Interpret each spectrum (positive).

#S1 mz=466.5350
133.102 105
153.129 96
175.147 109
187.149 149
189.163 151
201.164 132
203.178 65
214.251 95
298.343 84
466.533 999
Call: Ion formula probably C32H68N+. RT = 7.9 min

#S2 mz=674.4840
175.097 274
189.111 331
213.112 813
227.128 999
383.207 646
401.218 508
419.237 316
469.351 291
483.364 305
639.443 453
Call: Ion formula probably C36H68NO10+. RT = 8.0 min.
Peak formulas, by exact mass: 639.443 C36H63O9+; 469.351 C27H49O6+; 401.218 C20H33O8+; 227.128 C12H19O4+; 213.112 C11H17O4+; 175.097 C8H15O4+

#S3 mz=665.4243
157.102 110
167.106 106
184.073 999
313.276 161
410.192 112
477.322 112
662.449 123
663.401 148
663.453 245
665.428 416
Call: No confident match or formula. RT = 7.9 min

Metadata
Species: Homo sapiens
MS platform: maXis
Time: lab visit
Side: Left
Material: face skin swab
Extract: methanol 100%
Clinical group: transplant recipients, chronic illness
Method: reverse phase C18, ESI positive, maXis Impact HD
Treatment: immunosuppressant therapy after organ transplant
Title: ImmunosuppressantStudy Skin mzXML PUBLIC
